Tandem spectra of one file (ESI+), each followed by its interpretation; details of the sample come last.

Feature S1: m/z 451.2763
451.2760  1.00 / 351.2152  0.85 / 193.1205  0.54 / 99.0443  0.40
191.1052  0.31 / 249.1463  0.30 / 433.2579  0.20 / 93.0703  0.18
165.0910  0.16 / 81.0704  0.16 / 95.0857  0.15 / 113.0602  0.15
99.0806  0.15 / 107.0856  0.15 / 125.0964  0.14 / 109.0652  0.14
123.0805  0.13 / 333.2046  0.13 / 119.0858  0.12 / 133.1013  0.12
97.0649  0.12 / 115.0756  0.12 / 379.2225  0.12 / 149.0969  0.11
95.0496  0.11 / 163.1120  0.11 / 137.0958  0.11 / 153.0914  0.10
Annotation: Small ions: 149.0969 C10H13O+, 133.1013 C10H13+, 119.0858 C9H11+, 115.0756 C6H11O2+, 113.0602 C6H9O2+, 109.0652 C7H9O+, 107.0856 C8H11+, 99.0443 C5H7O2+, 95.0857 C7H11+, 95.0496 C6H7O+, 93.0703 C7H9+, 81.0704 C6H9+. No confident formula. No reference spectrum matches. Eluted at 4.5 min.

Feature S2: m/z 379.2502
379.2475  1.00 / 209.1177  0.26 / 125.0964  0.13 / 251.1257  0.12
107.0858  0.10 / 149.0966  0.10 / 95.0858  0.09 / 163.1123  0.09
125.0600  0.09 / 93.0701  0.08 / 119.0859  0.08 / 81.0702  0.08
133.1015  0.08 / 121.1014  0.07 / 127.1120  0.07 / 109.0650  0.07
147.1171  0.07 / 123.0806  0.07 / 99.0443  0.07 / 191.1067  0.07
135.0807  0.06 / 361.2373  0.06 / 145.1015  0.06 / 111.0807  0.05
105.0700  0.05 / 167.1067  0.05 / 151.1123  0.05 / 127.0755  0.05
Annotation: Ion C22H35O5+, likely [M+H]+ of C22H34O5; structure open. Eluted at 4.5 min.
Peaks:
  379.2475 = precursor
  361.2373 = C22H33O4+
  209.1177 = C12H17O3+
  191.1067 = C12H15O2+
  167.1067 = C10H15O2+
  163.1123 = C11H15O+
  151.1123 = C10H15O+
  149.0966 = C10H13O+
  147.1171 = C11H15+
  145.1015 = C11H13+
  135.0807 = C9H11O+
  133.1015 = C10H13+
  127.1120 = C8H15O+
  127.0755 = C7H11O2+
  125.0600 = C7H9O2+
  123.0806 = C8H11O+
  119.0859 = C9H11+
  111.0807 = C7H11O+
  109.0650 = C7H9O+
  107.0858 = C8H11+
  105.0700 = C8H9+
  99.0443 = C5H7O2+
  95.0858 = C7H11+
  93.0701 = C7H9+
  81.0702 = C6H9+

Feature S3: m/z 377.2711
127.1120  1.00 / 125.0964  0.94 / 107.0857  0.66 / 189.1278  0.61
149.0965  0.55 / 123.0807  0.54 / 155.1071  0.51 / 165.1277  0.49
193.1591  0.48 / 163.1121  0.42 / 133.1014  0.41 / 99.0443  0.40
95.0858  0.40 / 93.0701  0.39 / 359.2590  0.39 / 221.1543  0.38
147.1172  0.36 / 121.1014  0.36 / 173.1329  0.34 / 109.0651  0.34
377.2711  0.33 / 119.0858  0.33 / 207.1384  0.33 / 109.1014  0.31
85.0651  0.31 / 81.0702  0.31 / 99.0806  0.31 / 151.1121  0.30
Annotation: Formula candidates: C23H37O4+ 0.82. Assuming C23H37O4+: fragments: 359.2590 C23H35O3+, 221.1543 C14H21O2+, 207.1384 C13H19O2+, 193.1591 C13H21O+, 189.1278 C13H17O+, 173.1329 C13H17+, 165.1277 C11H17O+, 163.1121 C11H15O+, 155.1071 C9H15O2+, 151.1121 C10H15O+, 149.0965 C10H13O+, 147.1172 C11H15+, 133.1014 C10H13+, 127.1120 C8H15O+, 123.0807 C8H11O+, 119.0858 C9H11+, 109.1014 C8H13+, 109.0651 C7H9O+, 107.0857 C8H11+, 99.0806 C6H11O+, 99.0443 C5H7O2+, 95.0858 C7H11+, 93.0701 C7H9+, 85.0651 C5H9O+, 81.0702 C6H9+. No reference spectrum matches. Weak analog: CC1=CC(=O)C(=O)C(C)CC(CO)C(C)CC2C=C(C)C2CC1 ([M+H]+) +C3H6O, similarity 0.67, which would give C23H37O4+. Eluted at 4.5 min.

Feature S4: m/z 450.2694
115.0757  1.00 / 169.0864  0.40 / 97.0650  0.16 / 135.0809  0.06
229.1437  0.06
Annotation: Best ion formula, uncertain: C21H40NO9+. Eluted at 4.5 min.
Peaks:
  229.1437 = C12H21O4+
  169.0864 = C9H13O3+
  135.0809 = C9H11O+
  115.0757 = C6H11O2+
  97.0650 = C6H9O+

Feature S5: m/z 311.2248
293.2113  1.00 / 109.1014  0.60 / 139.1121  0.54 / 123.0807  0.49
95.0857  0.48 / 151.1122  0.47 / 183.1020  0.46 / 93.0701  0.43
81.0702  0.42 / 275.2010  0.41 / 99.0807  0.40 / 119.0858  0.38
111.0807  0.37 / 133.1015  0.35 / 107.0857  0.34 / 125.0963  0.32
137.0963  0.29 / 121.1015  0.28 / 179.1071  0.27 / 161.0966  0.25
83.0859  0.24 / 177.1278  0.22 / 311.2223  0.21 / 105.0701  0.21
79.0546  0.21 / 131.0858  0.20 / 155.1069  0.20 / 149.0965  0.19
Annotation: Best ion formula, uncertain: C18H31O4+. Eluted at 4.5 min.
Peaks:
  311.2223 = precursor
  293.2113 = C18H29O3+
  275.2010 = C18H27O2+
  183.1020 = C10H15O3+
  179.1071 = C11H15O2+
  177.1278 = C12H17O+
  161.0966 = C11H13O+
  155.1069 = C9H15O2+
  151.1122 = C10H15O+
  149.0965 = C10H13O+
  139.1121 = C9H15O+
  137.0963 = C9H13O+
  133.1015 = C10H13+
  131.0858 = C10H11+
  123.0807 = C8H11O+
  119.0858 = C9H11+
  111.0807 = C7H11O+
  109.1014 = C8H13+
  107.0857 = C8H11+
  105.0701 = C8H9+
  99.0807 = C6H11O+
  95.0857 = C7H11+
  93.0701 = C7H9+
  83.0859 = C6H11+
  81.0702 = C6H9+
  79.0546 = C6H7+

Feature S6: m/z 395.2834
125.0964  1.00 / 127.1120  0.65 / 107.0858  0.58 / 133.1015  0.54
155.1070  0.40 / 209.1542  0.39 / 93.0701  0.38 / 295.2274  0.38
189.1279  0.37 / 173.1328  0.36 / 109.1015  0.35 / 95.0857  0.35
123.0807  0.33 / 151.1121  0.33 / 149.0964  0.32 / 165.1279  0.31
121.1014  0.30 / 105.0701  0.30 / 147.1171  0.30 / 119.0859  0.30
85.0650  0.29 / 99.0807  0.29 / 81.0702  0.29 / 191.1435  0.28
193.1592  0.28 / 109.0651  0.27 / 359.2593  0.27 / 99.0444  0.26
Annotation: Formula candidates: C20H43O5S+ 0.54. If right, neutral C20H42O5S, [M+H]+. Assuming C20H43O5S+: fragment formulas: 295.2274 C18H31O3+, 209.1542 C13H21O2+, 193.1592 C13H21O+, 191.1435 C13H19O+, 189.1279 C13H17O+, 173.1328 C13H17+, 165.1279 C11H17O+, 155.1070 C9H15O2+, 151.1121 C10H15O+, 149.0964 C10H13O+, 147.1171 C11H15+, 133.1015 C10H13+, 127.1120 C8H15O+, 123.0807 C8H11O+, 119.0859 C9H11+, 109.1015 C8H13+, 109.0651 C7H9O+, 107.0858 C8H11+, 105.0701 C8H9+, 99.0807 C6H11O+, 99.0444 C5H7O2+, 95.0857 C7H11+, 93.0701 C7H9+, 85.0650 C5H9O+, 81.0702 C6H9+. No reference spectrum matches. Eluted at 4.6 min.

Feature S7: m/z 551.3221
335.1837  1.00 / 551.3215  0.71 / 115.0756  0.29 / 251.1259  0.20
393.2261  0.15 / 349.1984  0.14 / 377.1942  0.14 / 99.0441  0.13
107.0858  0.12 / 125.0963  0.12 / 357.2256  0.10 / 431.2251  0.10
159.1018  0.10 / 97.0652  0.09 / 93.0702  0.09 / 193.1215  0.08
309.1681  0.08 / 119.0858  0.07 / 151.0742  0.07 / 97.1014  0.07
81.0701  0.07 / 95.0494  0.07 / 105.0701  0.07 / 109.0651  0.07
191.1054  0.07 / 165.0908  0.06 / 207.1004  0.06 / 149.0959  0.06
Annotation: Best ion formula, uncertain: C28H48NaO9+. Eluted at 4.6 min.
Peaks:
  551.3215 = precursor
  431.2251 = C19H36NaO9+
  377.1942 = C19H30NaO6+
  357.2256 = C17H34NaO6+
  349.1984 = C18H30NaO5+
  335.1837 = C17H28NaO5+
  309.1681 = C15H26NaO5+
  251.1259 = C12H20NaO4+
  207.1004 = C10H16NaO3+
  191.1054 = C10H16NaO2+
  165.0908 = C10H13O2+
  159.1018 = C8H15O3+
  151.0742 = C7H12NaO2+
  149.0959 = C10H13O+
  119.0858 = C9H11+
  115.0756 = C6H11O2+
  109.0651 = C7H9O+
  107.0858 = C8H11+
  105.0701 = C8H9+
  99.0441 = C5H7O2+
  97.1014 = C7H13+
  97.0652 = C6H9O+
  95.0494 = C6H7O+
  93.0702 = C7H9+
  81.0701 = C6H9+

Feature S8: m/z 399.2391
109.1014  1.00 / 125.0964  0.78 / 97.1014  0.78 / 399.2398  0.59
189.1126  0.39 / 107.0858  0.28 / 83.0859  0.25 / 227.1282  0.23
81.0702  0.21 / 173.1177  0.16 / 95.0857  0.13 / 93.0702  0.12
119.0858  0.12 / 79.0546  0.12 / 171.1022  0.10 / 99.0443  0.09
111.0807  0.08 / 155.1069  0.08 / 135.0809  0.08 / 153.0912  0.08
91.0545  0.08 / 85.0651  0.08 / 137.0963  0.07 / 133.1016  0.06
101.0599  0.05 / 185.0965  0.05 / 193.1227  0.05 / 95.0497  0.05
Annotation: Ion C21H35O7+, likely [M+H]+ of C21H34O7; structure open. Eluted at 4.6 min.
Peaks:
  399.2398 = precursor
  227.1282 = C12H19O4+
  193.1227 = C12H17O2+
  189.1126 = C9H17O4+
  185.0965 = C13H13O+
  173.1177 = C9H17O3+
  171.1022 = C9H15O3+
  155.1069 = C9H15O2+
  153.0912 = C9H13O2+
  137.0963 = C9H13O+
  135.0809 = C9H11O+
  133.1016 = C10H13+
  119.0858 = C9H11+
  111.0807 = C7H11O+
  109.1014 = C8H13+
  107.0858 = C8H11+
  101.0599 = C5H9O2+
  99.0443 = C5H7O2+
  97.1014 = C7H13+
  95.0857 = C7H11+
  95.0497 = C6H7O+
  93.0702 = C7H9+
  91.0545 = C7H7+
  85.0651 = C5H9O+
  83.0859 = C6H11+
  81.0702 = C6H9+
  79.0546 = C6H7+

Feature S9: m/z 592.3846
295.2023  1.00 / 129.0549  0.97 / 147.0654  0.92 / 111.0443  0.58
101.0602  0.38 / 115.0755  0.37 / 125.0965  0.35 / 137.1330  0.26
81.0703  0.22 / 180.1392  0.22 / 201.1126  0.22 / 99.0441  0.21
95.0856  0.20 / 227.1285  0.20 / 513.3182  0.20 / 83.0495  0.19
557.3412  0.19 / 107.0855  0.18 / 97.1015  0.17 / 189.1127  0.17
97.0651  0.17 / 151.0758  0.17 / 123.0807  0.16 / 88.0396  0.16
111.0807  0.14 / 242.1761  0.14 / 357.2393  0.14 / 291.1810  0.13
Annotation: Small ions: 137.1330 C10H17+, 129.0549 C6H9O3+, 123.0807 C8H11O+, 111.0807 C7H11O+, 111.0443 C6H7O2+, 107.0855 C8H11+, 101.0602 C5H9O2+, 97.1015 C7H13+, 97.0651 C6H9O+, 95.0856 C7H11+, 88.0396 C3H6NO2+, 83.0495 C5H7O+, 81.0703 C6H9+. Formula candidates: C31H55NNaO8+ 0.10. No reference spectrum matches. Eluted at 4.6 min.

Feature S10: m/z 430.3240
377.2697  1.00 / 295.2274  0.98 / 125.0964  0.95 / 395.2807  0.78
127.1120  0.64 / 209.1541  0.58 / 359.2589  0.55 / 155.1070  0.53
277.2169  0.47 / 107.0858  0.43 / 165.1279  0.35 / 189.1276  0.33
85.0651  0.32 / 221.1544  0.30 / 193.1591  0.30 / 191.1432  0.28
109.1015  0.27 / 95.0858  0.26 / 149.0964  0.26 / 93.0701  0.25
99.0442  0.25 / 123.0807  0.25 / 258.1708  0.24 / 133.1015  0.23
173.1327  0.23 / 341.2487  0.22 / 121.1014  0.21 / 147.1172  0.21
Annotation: Small ions: 173.1327 C13H17+, 165.1279 C11H17O+, 155.1070 C9H15O2+, 149.0964 C10H13O+, 147.1172 C11H15+, 133.1015 C10H13+, 127.1120 C8H15O+, 123.0807 C8H11O+, 109.1015 C8H13+, 107.0858 C8H11+, 95.0858 C7H11+, 93.0701 C7H9+, 85.0651 C5H9O+. No confident formula. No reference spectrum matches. Eluted at 4.6 min.

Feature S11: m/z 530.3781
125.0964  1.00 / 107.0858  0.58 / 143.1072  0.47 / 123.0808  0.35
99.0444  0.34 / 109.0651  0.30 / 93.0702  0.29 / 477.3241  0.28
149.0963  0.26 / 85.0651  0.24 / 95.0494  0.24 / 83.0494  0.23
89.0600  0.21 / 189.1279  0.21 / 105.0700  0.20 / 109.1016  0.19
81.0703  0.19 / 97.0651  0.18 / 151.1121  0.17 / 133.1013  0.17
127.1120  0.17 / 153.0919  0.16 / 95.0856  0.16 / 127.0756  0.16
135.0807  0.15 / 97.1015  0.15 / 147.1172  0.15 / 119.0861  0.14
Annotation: Small ions: 153.0919 C9H13O2+, 151.1121 C10H15O+, 147.1172 C11H15+, 143.1072 C8H15O2+, 135.0807 C9H11O+, 133.1013 C10H13+, 127.1120 C8H15O+, 123.0808 C8H11O+, 119.0861 C9H11+, 109.1016 C8H13+, 109.0651 C7H9O+, 107.0858 C8H11+, 105.0700 C8H9+, 99.0444 C5H7O2+, 97.1015 C7H13+, 97.0651 C6H9O+, 95.0856 C7H11+, 95.0494 C6H7O+, 93.0702 C7H9+, 89.0600 C4H9O2+, 85.0651 C5H9O+, 83.0494 C5H7O+, 81.0703 C6H9+. Possible markers: 89.0600 (polyethylene glycol unit). No confident formula. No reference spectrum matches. Eluted at 4.6 min.

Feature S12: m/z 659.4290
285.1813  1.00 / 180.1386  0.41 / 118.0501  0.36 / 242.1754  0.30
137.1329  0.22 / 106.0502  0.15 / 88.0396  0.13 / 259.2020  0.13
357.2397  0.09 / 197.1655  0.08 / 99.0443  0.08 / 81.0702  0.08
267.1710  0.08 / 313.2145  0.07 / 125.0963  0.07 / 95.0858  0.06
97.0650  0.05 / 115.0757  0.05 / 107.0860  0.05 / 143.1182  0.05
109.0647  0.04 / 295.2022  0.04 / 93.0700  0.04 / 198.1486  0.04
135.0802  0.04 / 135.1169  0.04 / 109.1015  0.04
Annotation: Small ions: 137.1329 C10H17+, 118.0501 C4H8NO3+, 115.0757 C6H11O2+, 107.0860 C8H11+, 106.0502 C3H8NO3+, 99.0443 C5H7O2+, 97.0650 C6H9O+, 95.0858 C7H11+, 88.0396 C3H6NO2+, 81.0702 C6H9+. Formula candidates: C37H59N2O8+ 0.17. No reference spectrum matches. Eluted at 4.6 min.

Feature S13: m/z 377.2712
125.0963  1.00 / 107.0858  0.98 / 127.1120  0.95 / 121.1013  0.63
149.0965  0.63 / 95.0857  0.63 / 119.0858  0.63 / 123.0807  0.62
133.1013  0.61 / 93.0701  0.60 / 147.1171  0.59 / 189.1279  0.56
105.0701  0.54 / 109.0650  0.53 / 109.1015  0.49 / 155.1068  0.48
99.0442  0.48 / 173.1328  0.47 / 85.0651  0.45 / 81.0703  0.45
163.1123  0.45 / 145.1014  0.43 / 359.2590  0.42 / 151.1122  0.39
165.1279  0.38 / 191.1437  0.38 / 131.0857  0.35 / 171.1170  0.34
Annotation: Best ion formula, uncertain: C23H37O4+. This scan alone may not settle the call. Eluted at 4.7 min.
Peaks:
  359.2590 = C23H35O3+
  191.1437 = C13H19O+
  189.1279 = C13H17O+
  173.1328 = C13H17+
  171.1170 = C13H15+
  165.1279 = C11H17O+
  163.1123 = C11H15O+
  155.1068 = C9H15O2+
  151.1122 = C10H15O+
  149.0965 = C10H13O+
  147.1171 = C11H15+
  145.1014 = C11H13+
  133.1013 = C10H13+
  131.0857 = C10H11+
  127.1120 = C8H15O+
  123.0807 = C8H11O+
  119.0858 = C9H11+
  109.1015 = C8H13+
  109.0650 = C7H9O+
  107.0858 = C8H11+
  105.0701 = C8H9+
  99.0442 = C5H7O2+
  95.0857 = C7H11+
  93.0701 = C7H9+
  85.0651 = C5H9O+
  81.0703 = C6H9+

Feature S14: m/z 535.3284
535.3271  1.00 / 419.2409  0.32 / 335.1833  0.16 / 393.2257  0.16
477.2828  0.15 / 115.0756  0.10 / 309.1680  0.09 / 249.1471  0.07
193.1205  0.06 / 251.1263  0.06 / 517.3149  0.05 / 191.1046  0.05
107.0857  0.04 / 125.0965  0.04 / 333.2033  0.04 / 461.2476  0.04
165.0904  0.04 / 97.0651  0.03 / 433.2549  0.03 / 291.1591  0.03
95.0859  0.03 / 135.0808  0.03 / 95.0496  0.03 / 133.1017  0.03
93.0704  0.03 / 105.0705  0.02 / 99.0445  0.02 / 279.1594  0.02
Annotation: Best ion formula, uncertain: C30H47O8+. This scan alone may not settle the call. Eluted at 4.7 min.

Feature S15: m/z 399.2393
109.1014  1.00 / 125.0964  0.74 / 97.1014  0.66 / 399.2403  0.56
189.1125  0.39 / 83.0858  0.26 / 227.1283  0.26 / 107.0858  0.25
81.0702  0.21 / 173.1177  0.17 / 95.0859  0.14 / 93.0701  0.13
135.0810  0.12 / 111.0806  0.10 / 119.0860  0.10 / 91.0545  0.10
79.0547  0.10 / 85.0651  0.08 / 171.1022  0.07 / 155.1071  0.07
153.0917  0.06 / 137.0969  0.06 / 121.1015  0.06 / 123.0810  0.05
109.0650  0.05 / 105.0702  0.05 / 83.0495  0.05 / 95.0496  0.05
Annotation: Ion C21H35O7+, likely [M+H]+ of C21H34O7; structure open. Eluted at 4.7 min.
Peaks:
  399.2403 = precursor
  227.1283 = C12H19O4+
  189.1125 = C9H17O4+
  173.1177 = C9H17O3+
  171.1022 = C9H15O3+
  155.1071 = C9H15O2+
  153.0917 = C9H13O2+
  137.0969 = C9H13O+
  135.0810 = C9H11O+
  123.0810 = C8H11O+
  119.0860 = C9H11+
  111.0806 = C7H11O+
  109.1014 = C8H13+
  109.0650 = C7H9O+
  107.0858 = C8H11+
  105.0702 = C8H9+
  97.1014 = C7H13+
  95.0859 = C7H11+
  95.0496 = C6H7O+
  93.0701 = C7H9+
  91.0545 = C7H7+
  85.0651 = C5H9O+
  83.0858 = C6H11+
  83.0495 = C5H7O+
  81.0702 = C6H9+
  79.0547 = C6H7+

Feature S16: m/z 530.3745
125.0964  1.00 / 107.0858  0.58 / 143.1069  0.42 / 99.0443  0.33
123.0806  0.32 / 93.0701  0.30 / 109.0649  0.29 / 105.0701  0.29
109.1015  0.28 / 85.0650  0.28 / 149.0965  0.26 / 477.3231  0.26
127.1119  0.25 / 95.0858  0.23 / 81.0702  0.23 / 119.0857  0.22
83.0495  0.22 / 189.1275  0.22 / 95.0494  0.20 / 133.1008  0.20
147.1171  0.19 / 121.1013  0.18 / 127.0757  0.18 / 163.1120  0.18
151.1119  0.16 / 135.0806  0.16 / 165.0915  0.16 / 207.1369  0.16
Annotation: Small ions: 149.0965 C10H13O+, 147.1171 C11H15+, 143.1069 C8H15O2+, 133.1008 C10H13+, 127.0757 C7H11O2+, 119.0857 C9H11+, 109.1015 C8H13+, 107.0858 C8H11+, 105.0701 C8H9+, 99.0443 C5H7O2+, 95.0858 C7H11+, 95.0494 C6H7O+, 93.0701 C7H9+, 85.0650 C5H9O+, 83.0495 C5H7O+, 81.0702 C6H9+. No confident formula. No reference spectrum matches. Eluted at 4.7 min.

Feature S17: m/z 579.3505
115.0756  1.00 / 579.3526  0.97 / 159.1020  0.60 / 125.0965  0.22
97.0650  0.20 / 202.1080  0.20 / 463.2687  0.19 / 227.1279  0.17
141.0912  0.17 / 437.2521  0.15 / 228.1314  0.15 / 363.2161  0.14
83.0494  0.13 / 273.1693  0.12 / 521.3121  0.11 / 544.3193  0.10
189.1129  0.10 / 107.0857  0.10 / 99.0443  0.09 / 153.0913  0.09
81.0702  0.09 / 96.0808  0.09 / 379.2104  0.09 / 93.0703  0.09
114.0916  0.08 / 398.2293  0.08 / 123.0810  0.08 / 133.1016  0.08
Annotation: Best ion formula, uncertain: C32H51O9+. This scan alone may not settle the call. Eluted at 4.7 min.
Peaks:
  579.3526 = precursor
  521.3121 = C29H45O8+
  463.2687 = C26H39O7+
  437.2521 = C24H37O7+
  379.2104 = C21H31O6+
  363.2161 = C21H31O5+
  273.1693 = C14H25O5+
  227.1279 = C12H19O4+
  189.1129 = C9H17O4+
  159.1020 = C8H15O3+
  153.0913 = C9H13O2+
  141.0912 = C8H13O2+
  133.1016 = C10H13+
  123.0810 = C8H11O+
  115.0756 = C6H11O2+
  107.0857 = C8H11+
  99.0443 = C5H7O2+
  97.0650 = C6H9O+
  93.0703 = C7H9+
  83.0494 = C5H7O+
  81.0702 = C6H9+

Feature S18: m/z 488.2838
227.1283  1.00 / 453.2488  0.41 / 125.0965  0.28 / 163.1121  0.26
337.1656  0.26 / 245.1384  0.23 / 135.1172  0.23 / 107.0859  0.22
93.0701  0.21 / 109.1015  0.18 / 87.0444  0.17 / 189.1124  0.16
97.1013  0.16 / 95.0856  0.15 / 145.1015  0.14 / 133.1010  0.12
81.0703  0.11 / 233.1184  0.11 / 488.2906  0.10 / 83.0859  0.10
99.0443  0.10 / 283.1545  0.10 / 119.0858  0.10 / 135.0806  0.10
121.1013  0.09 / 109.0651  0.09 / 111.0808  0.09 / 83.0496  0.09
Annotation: Small ions: 163.1121 C11H15O+, 145.1015 C11H13+, 135.1172 C10H15+, 133.1010 C10H13+, 119.0858 C9H11+, 111.0808 C7H11O+, 109.1015 C8H13+, 109.0651 C7H9O+, 107.0859 C8H11+, 99.0443 C5H7O2+, 97.1013 C7H13+, 95.0856 C7H11+, 93.0701 C7H9+, 87.0444 C4H7O2+, 83.0859 C6H11+, 83.0496 C5H7O+, 81.0703 C6H9+. Formula candidates: C24H42NO9+ 0.12. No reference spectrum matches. Eluted at 4.8 min.

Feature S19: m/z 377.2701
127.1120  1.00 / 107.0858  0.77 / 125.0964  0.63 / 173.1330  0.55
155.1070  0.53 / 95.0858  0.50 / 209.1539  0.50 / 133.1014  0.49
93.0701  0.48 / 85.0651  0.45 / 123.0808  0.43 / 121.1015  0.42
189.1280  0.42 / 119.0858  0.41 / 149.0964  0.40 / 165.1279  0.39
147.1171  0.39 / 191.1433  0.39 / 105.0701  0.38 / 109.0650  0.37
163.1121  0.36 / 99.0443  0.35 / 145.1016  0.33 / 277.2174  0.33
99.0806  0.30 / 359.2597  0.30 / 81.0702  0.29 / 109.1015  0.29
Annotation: Best ion formula, uncertain: C23H37O4+. This scan alone may not settle the call. Eluted at 4.8 min.
Peaks:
  359.2597 = C23H35O3+
  277.2174 = C18H29O2+
  209.1539 = C13H21O2+
  191.1433 = C13H19O+
  189.1280 = C13H17O+
  173.1330 = C13H17+
  165.1279 = C11H17O+
  163.1121 = C11H15O+
  155.1070 = C9H15O2+
  149.0964 = C10H13O+
  147.1171 = C11H15+
  145.1016 = C11H13+
  133.1014 = C10H13+
  127.1120 = C8H15O+
  123.0808 = C8H11O+
  119.0858 = C9H11+
  109.1015 = C8H13+
  109.0650 = C7H9O+
  107.0858 = C8H11+
  105.0701 = C8H9+
  99.0806 = C6H11O+
  99.0443 = C5H7O2+
  95.0858 = C7H11+
  93.0701 = C7H9+
  85.0651 = C5H9O+
  81.0702 = C6H9+

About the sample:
Study organism: Homo sapiens
Mass spectrometer: Q Exactive
Extract: ethanol
Setting: house
Material: surface swab
Title: Homechem LCMS data
